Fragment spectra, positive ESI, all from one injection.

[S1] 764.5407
95.0851 (94) C7H11+; 105.0687 (58) C8H9+; 121.1005 (70) C9H13+; 166.1643 (50); 184.0726 (999) C5H15NO4P+; 185.0769 (176); 186.0765 (72); 227.1977 (97); 264.1473 (51); 283.2626 (115) C18H35O2+; 328.2627 (58) C22H34NO+; 339.2871 (156) C21H39O3+; 426.2424 (67); 444.9537 (51); 472.3646 (49) C26H50NO6+; 500.2752 (74); 568.3024 (49); 581.4175 (87) C30H62O8P+; 623.4977 (186) C34H72O7P+; 648.8898 (57); 663.0853 (51); 736.8312 (52)
Call: Best ion formula, uncertain: C40H79NO10P+. (p = 0.80). RT 45.1 min.

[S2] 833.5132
95.0852 (48) C7H11+; 109.1008 (37); 149.0440 (40); 184.0727 (87); 203.0521 (65) C6H12NaO6+; 265.0072 (57) C6H11NaO8P+; 283.0178 (999) C6H13NaO9P+; 284.0212 (306); 285.0230 (235); 550.4867 (38); 551.4930 (114); 746.4818 (39)
Call: Best ion formula, uncertain: C41H79NaO13P+. Likely class: Glycerophospholipids. (p = 0.54). RT 45.4 min.

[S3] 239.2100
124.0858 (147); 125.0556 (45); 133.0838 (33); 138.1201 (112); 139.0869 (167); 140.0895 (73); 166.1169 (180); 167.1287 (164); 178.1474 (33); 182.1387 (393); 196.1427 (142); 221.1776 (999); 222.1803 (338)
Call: The ion is C14H27N2O+. A better scan would help confirm this. RT 45.4 min.

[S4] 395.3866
95.0853 (343) C7H11+; 97.1009 (457) C7H13+; 107.0852 (220) C8H11+; 109.1008 (999) C8H13+; 111.1165 (373) C8H15+; 115.0750 (125) C6H11O2+; 121.1008 (234) C9H13+; 123.1164 (479) C9H15+; 125.0956 (348) C8H13O+; 125.1321 (144) C9H17+; 135.1163 (154) C10H15+; 137.1319 (238) C10H17+; 149.1320 (549) C11H17+; 151.1476 (333) C11H19+; 163.1473 (111) C12H19+; 191.1787 (177) C14H23+; 283.1317 (115); 339.1940 (582); 339.2676 (160); 376.3767 (104); 377.3769 (107) C26H49O+; 395.3891 (331) C26H51O2+ (precursor)
Call: C26H51O2+; most likely C26H50O2 as [M+H]+. No structure assigned. (p = 0.77). RT 45.5 min.

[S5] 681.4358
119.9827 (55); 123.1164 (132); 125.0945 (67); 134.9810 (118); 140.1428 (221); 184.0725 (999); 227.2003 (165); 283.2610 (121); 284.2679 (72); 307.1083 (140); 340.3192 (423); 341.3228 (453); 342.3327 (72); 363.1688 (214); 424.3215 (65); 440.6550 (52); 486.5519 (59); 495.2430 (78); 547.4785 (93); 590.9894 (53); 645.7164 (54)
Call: Fragments with one fitting formula: 140.1428 C9H18N+, 123.1164 C9H15+. RT 45.5 min.

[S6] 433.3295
95.0853 (219) C7H11+; 97.1010 (118) C7H13+; 98.9838 (456); 107.0852 (58) C8H11+; 109.1008 (235) C8H13+; 110.0596 (217); 111.0633 (61); 111.1163 (98) C8H15+; 118.1217 (72); 121.0648 (64) C8H9O+; 121.1007 (79) C9H13+; 122.0603 (75); 123.0795 (67) C8H11O+; 123.1166 (163) C9H15+; 137.1324 (110) C10H17+; 149.0228 (521) C8H5O3+; 149.0953 (338) C10H13O+; 149.1324 (82) C11H17+; 151.1484 (88) C11H19+; 177.0904 (999) C11H13O2+; 195.1009 (453) C11H15O3+; 316.3466 (84)
Call: Best ion formula, uncertain: C27H45O4+. A better scan would help confirm this. (p = 0.75). RT 45.6 min.

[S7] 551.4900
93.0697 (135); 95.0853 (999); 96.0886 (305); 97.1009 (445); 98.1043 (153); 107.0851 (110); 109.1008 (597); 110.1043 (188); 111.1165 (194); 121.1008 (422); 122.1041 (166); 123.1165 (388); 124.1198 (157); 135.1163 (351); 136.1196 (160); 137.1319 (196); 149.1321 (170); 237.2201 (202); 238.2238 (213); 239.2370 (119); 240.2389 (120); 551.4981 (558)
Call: Fragments with one fitting formula: 149.1321 C11H17+, 137.1319 C10H17+, 135.1163 C10H15+, 123.1165 C9H15+, 121.1008 C9H13+, 111.1165 C8H15+, 109.1008 C8H13+, 107.0851 C8H11+, 97.1009 C7H13+, 95.0853 C7H11+, 93.0697 C7H9+. Formula candidates: C37H63N2O+ (score 0.09, explains 67%). RT 45.6 min.

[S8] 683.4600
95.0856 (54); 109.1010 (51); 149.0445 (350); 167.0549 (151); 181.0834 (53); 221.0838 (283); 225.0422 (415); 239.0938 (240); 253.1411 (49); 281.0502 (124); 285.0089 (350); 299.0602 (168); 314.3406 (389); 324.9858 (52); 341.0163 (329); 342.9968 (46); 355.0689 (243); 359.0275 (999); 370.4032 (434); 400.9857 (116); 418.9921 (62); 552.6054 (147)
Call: Fragments with one fitting formula: 109.1010 C8H13+, 95.0856 C7H11+. RT 45.7 min.

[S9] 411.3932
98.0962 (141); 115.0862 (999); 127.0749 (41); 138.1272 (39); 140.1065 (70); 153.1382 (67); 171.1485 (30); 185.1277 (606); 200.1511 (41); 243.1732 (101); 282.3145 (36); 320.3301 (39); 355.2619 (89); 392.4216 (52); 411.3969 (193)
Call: Fragments with one fitting formula: 153.1382 C9H17N2+, 115.0862 C5H11N2O+, 98.0962 C6H12N+. Formula candidates: C25H51N2O2+ (score 0.23, explains 82%). RT 45.7 min.

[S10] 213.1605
98.1101 (121); 112.1284 (98); 114.1566 (44); 138.1414 (553); 153.1507 (999); 155.1773 (130); 156.0818 (69); 177.1732 (51); 195.1248 (190) C11H17NO2+•; 196.1780 (132)
Call: C11H21N2O2+; most likely C11H20N2O2 as [M+H]+. No structure assigned. A better scan would help confirm this. (p = 0.83). RT 46.1 min.

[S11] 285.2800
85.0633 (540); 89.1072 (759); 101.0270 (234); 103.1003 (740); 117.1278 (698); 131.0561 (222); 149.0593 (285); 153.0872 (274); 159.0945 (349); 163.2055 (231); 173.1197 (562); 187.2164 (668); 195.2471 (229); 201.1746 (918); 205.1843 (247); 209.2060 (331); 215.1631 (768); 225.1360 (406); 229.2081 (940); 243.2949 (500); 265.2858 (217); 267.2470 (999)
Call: Fragments with one fitting formula: 117.1278 C7H17O+. RT 46.1 min.

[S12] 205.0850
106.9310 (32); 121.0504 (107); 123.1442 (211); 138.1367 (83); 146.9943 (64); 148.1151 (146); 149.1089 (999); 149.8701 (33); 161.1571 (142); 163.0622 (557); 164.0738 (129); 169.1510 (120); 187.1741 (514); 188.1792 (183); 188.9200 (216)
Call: Best ion formula, uncertain: C12H13O3+. A better scan would help confirm this. Much of the strong signal is not assigned to this ion. RT 46.2 min.

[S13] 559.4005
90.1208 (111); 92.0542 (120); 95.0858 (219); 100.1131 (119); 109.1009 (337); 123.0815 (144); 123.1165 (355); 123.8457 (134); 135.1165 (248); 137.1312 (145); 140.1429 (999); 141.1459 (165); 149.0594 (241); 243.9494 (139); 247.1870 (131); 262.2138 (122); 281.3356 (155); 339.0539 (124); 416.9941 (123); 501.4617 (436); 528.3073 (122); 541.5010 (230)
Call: Fragments with one fitting formula: 140.1429 C9H18N+, 135.1165 C10H15+, 123.1165 C9H15+, 109.1009 C8H13+, 95.0858 C7H11+. RT 46.4 min.

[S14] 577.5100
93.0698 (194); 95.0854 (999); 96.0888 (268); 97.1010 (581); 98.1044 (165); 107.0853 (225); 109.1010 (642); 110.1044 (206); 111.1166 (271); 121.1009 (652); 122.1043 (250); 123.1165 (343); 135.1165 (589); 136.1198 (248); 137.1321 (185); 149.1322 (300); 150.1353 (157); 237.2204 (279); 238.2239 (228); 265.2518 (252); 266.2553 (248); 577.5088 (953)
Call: Fragments with one fitting formula: 149.1322 C11H17+, 137.1321 C10H17+, 135.1165 C10H15+, 123.1165 C9H15+, 121.1009 C9H13+, 111.1166 C8H15+, 109.1010 C8H13+, 107.0853 C8H11+, 97.1010 C7H13+, 95.0854 C7H11+, 93.0698 C7H9+. RT 46.5 min.

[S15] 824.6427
184.0727 (55); 227.1999 (999) C14H27O2+; 228.2032 (465); 255.2310 (950) C16H31O2+; 256.2346 (532)
Call: C44H90NO12+; most likely C44H86O12 as [M+NH4]+. No structure assigned. (p = 0.76). RT 46.5 min.
Candidates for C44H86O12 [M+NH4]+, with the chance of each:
  CCCCCCCCCCCCCC(=O)OCCOCCOCCOCCOCCOCCOCCOCCOCCOC(=O)CCCCCCCCCCC (in silico) 0.23
  not listed 0.77

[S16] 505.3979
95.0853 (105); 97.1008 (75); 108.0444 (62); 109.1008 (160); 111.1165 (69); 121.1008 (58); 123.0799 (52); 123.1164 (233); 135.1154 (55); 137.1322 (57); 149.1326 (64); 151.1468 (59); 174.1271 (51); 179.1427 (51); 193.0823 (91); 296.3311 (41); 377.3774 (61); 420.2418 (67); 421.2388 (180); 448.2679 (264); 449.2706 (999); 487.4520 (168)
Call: Fragments with one fitting formula: 174.1271 C12H16N+, 149.1326 C11H17+, 137.1322 C10H17+, 123.1164 C9H15+, 121.1008 C9H13+, 111.1165 C8H15+, 109.1008 C8H13+, 97.1008 C7H13+, 95.0853 C7H11+. RT 46.8 min.

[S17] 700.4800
146.9813 (999) C2H5NaO4P+; 184.0727 (261); 413.2048 (56) C19H35NaO6P+; 495.4396 (452); 516.4656 (54); 517.4210 (804); 640.4565 (80); 641.4127 (695) C33H63NaO8P+; 700.4863 (468) C36H72NNaO8P+ (precursor)
Call: A weak lead: PC 28:0, C36H72NO8P, [M+Na]+. (p = 0.64). RT 47.1 min.

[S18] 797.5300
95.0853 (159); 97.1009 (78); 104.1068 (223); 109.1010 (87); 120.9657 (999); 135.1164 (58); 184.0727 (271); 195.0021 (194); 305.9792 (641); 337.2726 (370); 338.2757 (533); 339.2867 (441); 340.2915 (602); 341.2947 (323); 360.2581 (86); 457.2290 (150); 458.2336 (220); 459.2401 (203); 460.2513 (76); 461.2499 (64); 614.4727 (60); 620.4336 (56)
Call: Best ion formula, uncertain: C44H78O10P+. This ion alone may not settle the call. RT 47.1 min.

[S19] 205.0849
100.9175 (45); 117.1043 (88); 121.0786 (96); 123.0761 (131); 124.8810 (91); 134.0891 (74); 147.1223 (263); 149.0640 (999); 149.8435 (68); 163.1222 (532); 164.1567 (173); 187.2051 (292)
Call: Best ion formula, uncertain: C12H13O3+. A better scan would help confirm this. Much of the strong signal is not assigned to this ion. RT 47.2 min.

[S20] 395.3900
95.0853 (279) C7H11+; 97.1010 (326) C7H13+; 107.0851 (96) C8H11+; 109.1008 (540) C8H13+; 111.0801 (246) C7H11O+; 111.1165 (289) C8H15+; 121.1008 (96) C9H13+; 123.1163 (331) C9H15+; 125.0957 (181) C8H13O+; 125.1318 (110) C9H17+; 135.1163 (75) C10H15+; 137.1319 (176) C10H17+; 149.1319 (351) C11H17+; 151.1476 (209) C11H19+; 163.1475 (72) C12H19+; 165.1630 (70) C12H21+; 167.1424 (78) C11H19O+; 191.1787 (127) C14H23+; 267.2664 (61) C18H35O+; 359.3658 (81) C26H47+; 377.3756 (126) C26H49O+; 395.3859 (999) C26H51O2+ (precursor)
Call: C26H51O2+; most likely C26H50O2 as [M+H]+. No structure assigned. (p = 0.77). RT 47.2 min.

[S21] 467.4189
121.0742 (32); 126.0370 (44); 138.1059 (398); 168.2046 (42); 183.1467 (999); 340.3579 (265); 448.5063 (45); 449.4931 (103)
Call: Best ion formula, uncertain: C28H55N2O3+. Much of the strong signal is not assigned to this ion. RT 47.4 min.

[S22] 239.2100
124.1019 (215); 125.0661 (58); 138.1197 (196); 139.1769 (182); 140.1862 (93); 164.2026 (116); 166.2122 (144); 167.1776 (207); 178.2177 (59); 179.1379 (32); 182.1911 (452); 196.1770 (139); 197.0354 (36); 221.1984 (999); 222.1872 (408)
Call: C14H27N2O+; most likely C14H26N2O as [M+H]+. No structure assigned. RT 47.7 min.

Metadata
Sample origin: Homo sapiens
MS platform: LTQ Orbitrap Velos
Preparation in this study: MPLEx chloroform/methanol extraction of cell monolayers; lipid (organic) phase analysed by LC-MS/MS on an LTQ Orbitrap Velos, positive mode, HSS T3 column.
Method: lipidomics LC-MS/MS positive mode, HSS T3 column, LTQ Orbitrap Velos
Time: 36 h
Treatment: mock infection
Material: primary human airway epithelial cells
Dataset: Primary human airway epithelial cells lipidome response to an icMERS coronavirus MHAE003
